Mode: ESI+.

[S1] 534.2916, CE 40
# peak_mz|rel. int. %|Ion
104.1065|100.0|C5H14NO+
166.0610|14.5|
144.0025|12.2|
327.2860|8.0|
532.3862|6.5|
284.9445|6.5|
124.0837|6.5|
128.0700|6.3|C6H10NO2+
333.2539|5.9|
105.0698|5.6|C8H9+
261.1092|5.3|
184.0700|5.2|
244.9432|5.1|
206.0254|4.4|
109.1024|4.3|
146.9804|4.2|
224.2335|4.2|
133.0840|4.0|
139.0116|4.0|
Annotation: Tentatively the lipid LPC 16:0 (C24H50NO7P, [M+K]+). This ion alone may not settle the call. (p = 0.70). Retention 9.1 min.

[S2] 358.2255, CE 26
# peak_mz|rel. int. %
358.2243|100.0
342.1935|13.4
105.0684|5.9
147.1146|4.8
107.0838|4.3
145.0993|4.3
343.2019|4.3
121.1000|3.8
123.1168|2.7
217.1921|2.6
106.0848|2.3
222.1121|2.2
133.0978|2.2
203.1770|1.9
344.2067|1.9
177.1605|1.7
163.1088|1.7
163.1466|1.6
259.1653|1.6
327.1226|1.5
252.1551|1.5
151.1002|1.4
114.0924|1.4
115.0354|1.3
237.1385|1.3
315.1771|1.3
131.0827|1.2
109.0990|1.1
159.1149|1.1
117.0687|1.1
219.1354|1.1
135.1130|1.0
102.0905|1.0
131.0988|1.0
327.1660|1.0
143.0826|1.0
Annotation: Low-mass fragments fit 163.1466 C12H19+, 121.1000 C9H13+, 117.0687 C9H9+, 102.0905 C5H12NO+. Retention 9.8 min.

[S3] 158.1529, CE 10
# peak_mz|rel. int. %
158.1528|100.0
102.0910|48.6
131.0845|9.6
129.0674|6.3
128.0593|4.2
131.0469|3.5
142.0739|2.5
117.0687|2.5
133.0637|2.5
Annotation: Losses from the precursor: C4H8 to 102.0910. Low-mass fragments fit 102.0910 C5H12NO+. Candidate ion formulas, none certain: C9H20NO+ (score 0.21, explains 27%). Retention 9.8 min.

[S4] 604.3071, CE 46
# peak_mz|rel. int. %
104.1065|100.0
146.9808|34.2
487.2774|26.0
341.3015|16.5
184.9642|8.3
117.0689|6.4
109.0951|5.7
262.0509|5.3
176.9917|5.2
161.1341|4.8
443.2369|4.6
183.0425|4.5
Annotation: Low-mass fragments fit 117.0689 C9H9+, 104.1065 C5H14NO+. Possible markers: 104.1065 (choline). Retention 9.6 min.

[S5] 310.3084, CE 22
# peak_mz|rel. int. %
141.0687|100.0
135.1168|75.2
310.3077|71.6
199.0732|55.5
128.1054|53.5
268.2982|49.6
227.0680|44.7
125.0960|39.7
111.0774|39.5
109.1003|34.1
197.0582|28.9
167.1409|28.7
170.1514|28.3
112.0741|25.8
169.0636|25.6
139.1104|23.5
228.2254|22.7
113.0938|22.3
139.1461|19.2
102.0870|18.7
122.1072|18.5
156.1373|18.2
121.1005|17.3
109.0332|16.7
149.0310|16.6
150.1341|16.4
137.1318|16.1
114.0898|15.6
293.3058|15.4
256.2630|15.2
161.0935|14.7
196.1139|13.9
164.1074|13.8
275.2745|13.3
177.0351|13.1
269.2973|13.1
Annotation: Losses from the precursor: C2H2O to 268.2982. Low-mass fragments fit 156.1373 C9H18NO+, 137.1318 C10H17+, 109.1003 C8H13+. Retention 9.6 min.

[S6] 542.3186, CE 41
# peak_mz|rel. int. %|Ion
104.1066|100.0|C5H14NO+
184.0726|31.6|
146.9804|24.0|C2H5NaO4P+
166.0623|18.5|
124.9984|10.9|
483.2414|8.4|
222.9938|7.9|
185.0742|7.9|
109.0998|7.4|C8H13+
337.2709|6.1|C21H37O3+
135.1140|5.8|
246.0466|5.6|
133.0815|5.4|
266.0966|4.9|
228.0777|4.7|
148.1139|4.6|
Annotation: Probably LPC 18:2, C26H50NO7P, as [M+Na]+. (p = 0.77). Retention 9.1 min.

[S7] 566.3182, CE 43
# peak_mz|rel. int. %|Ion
104.1064|100.0|C5H14NO+
166.0622|33.2|
146.9825|29.7|C4H4O4P+
184.0714|17.9|
135.1157|12.1|C10H15+
222.0185|8.3|
119.0832|8.2|
137.0548|8.1|
109.1004|7.4|C8H13+
131.0822|6.6|
309.1014|6.5|
254.0345|6.5|
266.0963|6.3|
431.2135|6.1|C19H37NaO7P+
203.0048|6.0|
116.0689|5.8|C5H10NO2+
174.1075|5.5|
185.0693|5.1|
101.0374|5.1|C8H5+
190.0918|4.5|
185.1309|4.4|C14H17+
203.0681|4.1|C12H11O3+
Annotation: Tentatively the lipid LPC 20:4 (C28H50NO7P, [M+Na]+). (p = 0.58). Retention 9.2 min.

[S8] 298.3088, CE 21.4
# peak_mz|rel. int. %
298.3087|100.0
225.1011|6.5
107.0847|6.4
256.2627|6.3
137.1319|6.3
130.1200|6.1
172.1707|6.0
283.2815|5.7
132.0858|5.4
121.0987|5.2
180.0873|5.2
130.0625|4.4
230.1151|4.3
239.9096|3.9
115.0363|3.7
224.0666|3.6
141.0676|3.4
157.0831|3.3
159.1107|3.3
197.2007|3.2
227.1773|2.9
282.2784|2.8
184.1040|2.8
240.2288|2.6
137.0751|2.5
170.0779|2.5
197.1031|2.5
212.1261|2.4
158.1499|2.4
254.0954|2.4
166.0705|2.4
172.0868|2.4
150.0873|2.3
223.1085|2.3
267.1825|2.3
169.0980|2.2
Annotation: Best ion formula, uncertain: C19H40NO+. Retention 9.9 min.

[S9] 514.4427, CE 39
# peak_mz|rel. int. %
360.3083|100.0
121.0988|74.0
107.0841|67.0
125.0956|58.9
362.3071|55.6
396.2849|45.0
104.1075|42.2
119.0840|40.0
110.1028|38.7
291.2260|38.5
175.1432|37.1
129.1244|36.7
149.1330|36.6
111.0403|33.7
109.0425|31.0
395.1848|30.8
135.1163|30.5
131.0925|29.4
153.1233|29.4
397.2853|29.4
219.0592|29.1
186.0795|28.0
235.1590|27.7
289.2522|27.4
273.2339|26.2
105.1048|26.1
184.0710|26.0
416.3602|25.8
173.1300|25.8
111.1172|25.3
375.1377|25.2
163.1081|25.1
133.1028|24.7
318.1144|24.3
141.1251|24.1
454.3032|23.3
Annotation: Low-mass fragments fit 135.1163 C10H15+, 125.0956 C8H13O+. Retention 10.0 min.

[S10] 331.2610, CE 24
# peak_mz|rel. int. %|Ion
121.1001|100.0|C9H13+
109.0642|82.7|C7H9O+
107.0842|49.1|C8H11+
135.1160|39.9|C10H15+
109.1006|35.5|C8H13+
147.1150|31.0|C11H15+
119.0853|24.9|C9H11+
133.0995|23.9|C10H13+
131.0834|22.9|
145.0996|22.8|C11H13+
331.2607|22.2|C22H35O2+ (precursor)
159.1156|17.7|C12H15+
161.1301|17.5|
105.0684|16.5|C8H9+
173.1313|16.3|C13H17+
187.1466|15.6|C14H19+
175.1464|13.5|C13H19+
149.1297|13.2|
123.1141|10.5|
253.1947|10.2|
217.1566|10.1|C15H21O+
195.1374|8.9|C12H19O2+
149.0916|8.7|
125.0940|8.6|
121.0645|8.0|C8H9O+
175.1107|8.0|C12H15O+
205.1920|7.9|
271.2422|7.7|
185.0675|7.6|
171.1155|7.3|C13H15+
237.1872|7.2|
197.1325|7.2|
201.1251|6.3|
295.2009|6.1|
163.1109|6.1|C11H15O+
235.1643|5.8|
Annotation: Ion C22H35O2+, likely [M+H]+ of C22H34O2; structure open. (p = 0.85). Retention 9.7 min.

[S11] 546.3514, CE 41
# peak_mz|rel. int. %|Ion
104.1066|100.0|C5H14NO+
184.0719|68.0|
124.9984|17.6|
146.9811|14.1|C2H5NaO4P+
166.0609|7.9|
339.2870|6.2|C21H39O3+
185.0741|4.4|
487.2749|4.2|C23H45NaO7P+ (C3H9N lost)
485.2556|4.0|
Annotation: Best ion formula, uncertain: C26H54NNaO7P+. Likely class: Glycerophospholipids. (p = 0.72). Retention 9.4 min.

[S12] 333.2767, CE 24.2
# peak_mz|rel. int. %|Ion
121.1005|100.0|C9H13+
109.0993|55.5|
135.1174|45.7|
107.0845|44.5|C8H11+
105.0687|32.4|C8H9+
333.2774|23.7|C22H37O2+ (precursor)
119.0830|22.3|
145.0997|21.5|C11H13+
121.0628|16.2|
133.0994|15.3|C10H13+
147.1157|13.2|C11H15+
173.1302|12.7|
163.1469|12.4|C12H19+
111.0780|12.2|
133.0604|11.2|
133.9897|10.4|
137.1325|10.2|C10H17+
230.0460|10.1|
123.1148|9.5|
205.1947|9.4|C15H25+
302.0911|9.0|
240.2650|8.4|
269.2203|8.3|
235.1651|8.3|
189.1233|7.8|
111.1150|7.5|
185.1357|7.3|
189.1616|6.8|C14H21+
171.1151|6.5|C13H15+
161.1324|6.4|C12H17+
106.0733|6.2|
149.0947|6.0|C10H13O+
177.1628|6.0|C13H21+
109.0637|5.9|C7H9O+
129.0919|5.8|
178.1283|5.8|
Annotation: Probably FA 22:4, C22H36O2, as [M+H]+. This scan alone may not settle the call. (p = 0.75). Retention 9.5 min.

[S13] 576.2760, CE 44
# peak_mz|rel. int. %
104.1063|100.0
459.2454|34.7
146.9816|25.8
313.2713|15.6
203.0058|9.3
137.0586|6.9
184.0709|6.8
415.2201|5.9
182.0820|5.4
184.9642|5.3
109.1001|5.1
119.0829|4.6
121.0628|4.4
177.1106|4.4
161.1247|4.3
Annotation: Low-mass fragments fit 109.1001 C8H13+, 104.1063 C5H14NO+. Possible markers: 104.1063 (choline). Retention 9.0 min.

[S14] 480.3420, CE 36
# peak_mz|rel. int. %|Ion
124.9989|100.0|C2H6O4P+
104.1060|72.6|C5H14NO+
163.0153|61.7|C5H8O4P+
166.0605|54.9|C9H10O3+•
184.0713|49.4|C5H15NO4P+
181.0242|26.2|C5H10O5P+
172.1647|6.2|
118.9891|5.8|C3H4O3P+
167.0664|5.4|
480.3410|5.2|C24H51NO6P+ (precursor)
106.9901|5.1|
478.3261|4.8|
240.0977|4.6|C8H19NO5P+
419.2583|4.2|
126.0028|4.1|
163.1468|4.1|C12H19+
Annotation: Ion C24H51NO6P+, likely [M+H]+ of C24H50NO6P; structure open. (p = 0.97). Retention 9.1 min.

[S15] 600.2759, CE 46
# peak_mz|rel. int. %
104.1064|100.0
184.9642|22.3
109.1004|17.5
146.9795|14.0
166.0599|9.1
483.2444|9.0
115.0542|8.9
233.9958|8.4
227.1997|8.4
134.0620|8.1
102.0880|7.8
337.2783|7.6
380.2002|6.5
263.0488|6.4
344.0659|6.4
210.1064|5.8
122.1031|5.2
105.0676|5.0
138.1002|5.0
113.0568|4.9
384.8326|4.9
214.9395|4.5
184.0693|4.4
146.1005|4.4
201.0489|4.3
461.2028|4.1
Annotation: Low-mass fragments fit 109.1004 C8H13+, 104.1064 C5H14NO+. Possible markers: 104.1064 (choline). Retention 8.8 min.

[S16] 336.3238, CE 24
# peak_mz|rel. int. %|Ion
114.0903|100.0|C6H12NO+
107.0846|95.8|C8H11+
109.1004|89.5|C8H13+
100.0749|89.2|C5H10NO+
121.1002|76.0|C9H13+
135.1151|73.8|C10H15+
111.0800|63.3|C7H11O+
149.1308|57.1|C11H17+
128.1057|50.3|C7H14NO+
111.1164|46.5|C8H15+
123.1157|41.5|C9H15+
163.1463|23.8|C12H19+
156.1378|21.0|C9H18NO+
139.1128|18.8|
153.1256|18.8|C10H17O+
147.1148|18.2|
303.3017|18.2|
100.1121|15.8|C6H14N+
125.1307|15.2|C9H17+
142.1221|15.0|C8H16NO+
137.1319|14.0|C10H17+
125.0952|13.6|C8H13O+
119.0827|13.2|
123.0795|9.3|C8H11O+
321.3123|8.0|
215.1796|7.6|
226.2141|7.5|
209.1895|7.4|C14H25O+
212.2016|7.2|
205.1935|7.2|C15H25+
184.1688|7.1|C11H22NO+
319.3011|6.9|
191.1776|6.8|C14H23+
156.1723|6.8|
167.1437|6.7|
177.1611|6.0|
Annotation: Best ion formula, uncertain: C22H42NO+. (p = 0.69). Retention 9.9 min.

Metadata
Organism: Homo sapiens
Mass spectrometer: Agilent 6550 QTOF
Sample metadata: method: RPLC positive mode; material: follicular fluid; clinical group: unexplained infertility; sample source: Follicular fluid; fertility status: UI
Project: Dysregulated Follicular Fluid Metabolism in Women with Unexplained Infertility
